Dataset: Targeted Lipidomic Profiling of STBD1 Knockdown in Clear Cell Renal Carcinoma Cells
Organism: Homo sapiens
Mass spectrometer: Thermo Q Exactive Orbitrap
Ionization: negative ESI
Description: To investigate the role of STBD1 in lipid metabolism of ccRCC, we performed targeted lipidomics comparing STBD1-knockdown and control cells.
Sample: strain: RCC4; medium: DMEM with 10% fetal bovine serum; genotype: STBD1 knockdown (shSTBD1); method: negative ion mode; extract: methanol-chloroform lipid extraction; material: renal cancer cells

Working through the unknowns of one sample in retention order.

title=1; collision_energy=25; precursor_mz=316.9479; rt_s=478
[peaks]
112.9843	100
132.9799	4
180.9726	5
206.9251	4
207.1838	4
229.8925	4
Likely inorganic or metal-containing ion. Estimated probability 0.65.

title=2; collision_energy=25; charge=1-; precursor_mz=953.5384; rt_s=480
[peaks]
79.0496	11
88.9244	11
241.0125	16
275.7755	10
281.2503	23
305.2481	18 <C20H33O2->
316.6923	10
546.2501	13
644.1860	14 <C26H38NaO15P-•>
885.5502	100 <C47H82O13P->
A weak lead: PI 38:4, C47H83O13P, [M-H+HCOONa]-. This ion alone may not settle the call. Estimated probability 0.60.

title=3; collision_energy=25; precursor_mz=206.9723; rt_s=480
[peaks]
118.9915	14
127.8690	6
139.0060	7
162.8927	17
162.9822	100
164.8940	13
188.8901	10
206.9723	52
Likely inorganic or metal-containing ion. Estimated probability 0.80.

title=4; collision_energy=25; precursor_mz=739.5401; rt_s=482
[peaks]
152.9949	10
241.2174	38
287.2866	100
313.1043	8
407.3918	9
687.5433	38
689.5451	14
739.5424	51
Unknown.

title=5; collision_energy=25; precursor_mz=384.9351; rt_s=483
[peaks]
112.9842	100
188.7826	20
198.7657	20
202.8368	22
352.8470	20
Likely inorganic or metal-containing ion. Estimated probability 0.65.

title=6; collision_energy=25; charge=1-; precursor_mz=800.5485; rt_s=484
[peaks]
96.9583	38
96.9684	63
251.2015	56 <C16H27O2->
255.2334	51 <C16H31O2->
277.2177	68 <C18H29O2->
279.2336	35 <C18H31O2->
281.2488	100 <C18H33O2->
307.2639	31 <C20H35O2->
740.5258	85
800.5477	22 <C43H79NO10P- precursor>
C43H79NO10P-; most likely C42H78NO8P as [M+HCOO]-. No structure assigned. Likely class: Glycerophospholipids. Estimated probability 0.71.

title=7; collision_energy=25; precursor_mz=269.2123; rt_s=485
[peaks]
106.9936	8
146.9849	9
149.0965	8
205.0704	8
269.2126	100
Ion formula C16H29O3-; adduct and structure open. This scan alone may not settle the call.

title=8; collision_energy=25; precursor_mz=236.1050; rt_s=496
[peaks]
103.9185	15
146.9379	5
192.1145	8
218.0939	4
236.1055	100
Likely inorganic or metal-containing ion. This scan alone may not settle the call. Estimated probability 0.78.

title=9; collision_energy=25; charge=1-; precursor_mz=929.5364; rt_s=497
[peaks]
152.9950	6
223.0016	6
229.9006	5
241.0109	17
281.2488	33 <C18H33O2->
417.2419	16
477.9644	6
514.0828	6
579.2941	16 <C27H48O11P->
861.5501	100 <C45H82O13P->
Probably PI 36:2, C45H83O13P, as [M-H+HCOONa]-. This ion alone may not settle the call. Estimated probability 0.90.

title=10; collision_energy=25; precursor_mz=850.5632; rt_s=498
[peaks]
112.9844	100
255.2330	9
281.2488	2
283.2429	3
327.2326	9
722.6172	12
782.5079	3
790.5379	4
Ion formula C47H81NO10P-; adduct and structure open. This scan alone may not settle the call. Some main peaks are unassigned, so the spectrum may be mixed. The spectrum may be mixed.

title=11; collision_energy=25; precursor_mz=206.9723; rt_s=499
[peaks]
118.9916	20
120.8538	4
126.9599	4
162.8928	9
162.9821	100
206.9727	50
Likely inorganic or metal-containing ion. Estimated probability 0.80.

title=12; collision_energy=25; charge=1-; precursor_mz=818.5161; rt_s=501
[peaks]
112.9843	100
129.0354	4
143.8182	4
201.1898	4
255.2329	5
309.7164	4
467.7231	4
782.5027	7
Ion formula C40H78NNaO12P-; adduct and structure open. This ion alone may not settle the call.

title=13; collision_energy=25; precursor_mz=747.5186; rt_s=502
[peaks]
78.9577	6
83.0590	2
152.9949	7 <C3H6O5P->
168.0424	16 <C8H8O4-•>
255.2329	37 <C16H31O2->
281.2488	74 <C18H33O2->
391.2272	3
687.5449	100
747.5189	33 <C40H76O10P- precursor>
Ion formula C40H76O10P-; adduct and structure open. Estimated probability 1.00. The spectrum may be mixed.

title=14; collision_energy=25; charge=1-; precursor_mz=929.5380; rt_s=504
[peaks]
112.9843	13
152.9955	15 <C3H6O5P->
241.0120	29 <C6H10O8P->
279.2334	17 <C18H31O2->
283.2648	37 <C18H35O2->
303.2330	13 <C20H31O2->
304.2363	10
419.2550	15
581.3143	10
861.5496	100
Tentative composition C48H82O15P-. This scan alone may not settle the call. Estimated probability 0.70.

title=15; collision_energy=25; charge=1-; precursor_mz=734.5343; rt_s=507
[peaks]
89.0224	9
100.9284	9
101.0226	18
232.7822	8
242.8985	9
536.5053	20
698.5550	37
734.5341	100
Tentative composition C40H77ClNO8-.

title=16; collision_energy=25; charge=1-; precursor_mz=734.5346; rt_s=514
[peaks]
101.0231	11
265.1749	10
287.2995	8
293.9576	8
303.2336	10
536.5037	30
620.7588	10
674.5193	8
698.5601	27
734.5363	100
Tentative composition C40H77ClNO8-. This ion alone may not settle the call.

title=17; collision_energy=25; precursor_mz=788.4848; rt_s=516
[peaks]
152.9948	29
281.2486	100 <C18H33O2->
283.2433	27 <C21H31->
284.2675	22
301.2173	65 <C20H29O2->
327.2328	77 <C22H31O2->
420.2616	18
581.0236	17
701.5057	37
720.4951	32
A weak lead: PE O-36:6, C41H72NO7P, [M-H+HCOONa]-. This ion alone may not settle the call. Estimated probability 0.67. The spectrum may be mixed.

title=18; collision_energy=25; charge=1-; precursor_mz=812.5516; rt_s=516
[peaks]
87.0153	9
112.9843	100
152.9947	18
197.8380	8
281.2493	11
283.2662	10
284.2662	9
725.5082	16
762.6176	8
Tentative composition C42H79NNaO12-. This ion alone may not settle the call.

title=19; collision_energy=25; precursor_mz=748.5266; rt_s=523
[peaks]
168.0424	12 <C4H11NO4P->
256.2378	8
257.2266	20 <C19H29->
281.2493	9 <C18H33O2->
301.2174	100 <C20H29O2->
446.3021	7
464.3138	17 <C23H47NO6P->
687.5397	7
688.5482	48
748.5284	38 <C43H75NO7P- precursor>
C43H75NO7P-; most likely C43H76NO7P as [M-H]-. No structure assigned. Likely class: Glycerophospholipids. Estimated probability 0.86.

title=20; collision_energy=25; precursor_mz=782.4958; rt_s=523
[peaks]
140.0100	4
168.0426	6
253.2174	100 <C16H29O2->
253.2376	3
281.2486	90 <C18H33O2->
450.2605	5 <C19H42NNaO7P->
714.5090	52 <C39H73NO8P->
722.6159	59
771.4656	4
782.5009	6 <C40H74NNaO10P- precursor>
Probably PE 34:2, C39H74NO8P, as [M-H+HCOONa]-. This ion alone may not settle the call. Estimated probability 0.87.

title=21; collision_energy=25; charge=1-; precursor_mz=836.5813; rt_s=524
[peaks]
78.9569	8
152.9951	21 <C3H6O5P->
283.2428	29 <C21H31->
283.2705	28
327.2330	100 <C22H31O2->
329.2485	8 <C22H33O2->
419.2570	19 <C21H40O6P->
466.3303	25 <C23H49NO6P->
749.5105	15 <C43H74O8P->
776.5591	55 <C45H79NO7P->
A weak lead: PC O-38:6, C46H82NO7P, [M+HCOO]-. Estimated probability 0.67.

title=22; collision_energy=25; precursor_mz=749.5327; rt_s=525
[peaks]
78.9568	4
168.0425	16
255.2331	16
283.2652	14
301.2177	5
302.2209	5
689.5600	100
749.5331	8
Tentative composition C43H75NO7P-. What was isolated is the M+1 isotope of that ion. The spectrum may be mixed.

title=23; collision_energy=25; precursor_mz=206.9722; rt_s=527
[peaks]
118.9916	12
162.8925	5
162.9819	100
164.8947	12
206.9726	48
Likely inorganic or metal-containing ion. Estimated probability 0.80.

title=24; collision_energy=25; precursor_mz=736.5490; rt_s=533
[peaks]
227.2013	100 <C14H27O2->
241.2175	12 <C15H29O2->
255.2330	6 <C16H31O2->
287.2866	28
329.2487	2
466.3338	7
676.5280	47 <C37H75NO7P->
A weak lead: PC O-30:0, C38H78NO7P, [M+HCOO]-. Estimated probability 0.69.

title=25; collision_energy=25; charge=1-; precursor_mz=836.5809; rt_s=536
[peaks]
152.9952	20 <C3H6O5P->
283.2396	16
283.2651	31 <C18H35O2->
303.2327	48 <C20H31O2->
327.2331	41 <C22H31O2->
329.2490	100 <C22H33O2->
419.2595	15 <C28H35O3->
466.3321	17 <C30H44NO3->
467.5262	10
776.5581	74 <C45H79NO7P->
Probably PC O-38:6, C46H82NO7P, as [M+HCOO]-. Estimated probability 0.87.

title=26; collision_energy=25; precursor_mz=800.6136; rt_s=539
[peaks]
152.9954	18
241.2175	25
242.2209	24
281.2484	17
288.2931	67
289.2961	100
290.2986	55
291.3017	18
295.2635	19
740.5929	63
Losses from the precursor: C2H4O2 to 740.5929.

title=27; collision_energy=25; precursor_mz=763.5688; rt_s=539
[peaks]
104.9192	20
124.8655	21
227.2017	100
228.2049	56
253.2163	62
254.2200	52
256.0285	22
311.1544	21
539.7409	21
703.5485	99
Ion formula C41H81NO9P-; adduct and structure open. What was isolated is the M+1 isotope of that ion.

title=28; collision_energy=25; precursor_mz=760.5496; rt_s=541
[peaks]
152.9950	8 <C3H6O5P->
234.8271	5
253.2171	100 <C16H29O2->
255.2338	16 <C16H31O2->
391.2262	10 <C19H36O6P->
419.2604	5
464.3130	10
642.2922	5
673.4786	16
700.5299	39 <C39H75NO7P->
C41H79NO9P-; most likely C40H78NO7P as [M+HCOO]-. No structure assigned. Estimated probability 0.88.

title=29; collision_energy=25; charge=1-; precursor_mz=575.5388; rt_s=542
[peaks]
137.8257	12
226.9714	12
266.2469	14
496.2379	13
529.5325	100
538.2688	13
Likely inorganic or metal-containing ion. Estimated probability 0.65.

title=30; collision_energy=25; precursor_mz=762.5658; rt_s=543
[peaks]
78.0616	3
227.2014	28 <C14H27O2->
253.1903	3
253.2173	100 <C16H29O2->
253.2449	3
255.2319	5 <C16H31O2->
281.2486	5 <C18H33O2->
448.3205	4 <C23H47NO5P->
466.3336	7
702.5434	52 <C39H77NO7P->
A weak lead: PC O-32:1, C40H80NO7P, [M+HCOO]-. Estimated probability 0.66.

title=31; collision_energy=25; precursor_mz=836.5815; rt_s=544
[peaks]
113.0380	15 <C2H10O3P->
143.9308	13
152.9944	17
223.7404	15
283.2650	59 <C18H35O2->
303.2340	100
327.2312	30 <C15H36O5P->
329.2487	97 <C22H33O2->
419.2577	25 <C21H40O6P->
776.5630	74
A weak lead: PC O-38:6, C46H82NO7P, [M+HCOO]-. Estimated probability 0.52.

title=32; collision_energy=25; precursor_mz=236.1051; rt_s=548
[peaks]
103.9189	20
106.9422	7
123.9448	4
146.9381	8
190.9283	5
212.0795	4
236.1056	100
Likely inorganic or metal-containing ion. Estimated probability 0.80.

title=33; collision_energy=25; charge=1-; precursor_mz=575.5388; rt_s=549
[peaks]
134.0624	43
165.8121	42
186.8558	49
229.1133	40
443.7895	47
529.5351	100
Likely inorganic or metal-containing ion. Estimated probability 0.65.

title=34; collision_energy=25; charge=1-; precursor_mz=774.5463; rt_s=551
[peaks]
78.9570	15
152.9957	15 <C3H6O5P->
269.2504	18
283.2413	37
312.8647	9
327.2329	100 <C22H31O2->
405.2415	11 <C20H38O6P->
464.3164	42 <C30H42NO3->
687.4973	35
774.5428	50 <C45H77NO7P- precursor>
A weak lead: PE O-40:7, C45H78NO7P, [M-H]-. This scan alone may not settle the call. Estimated probability 0.53.
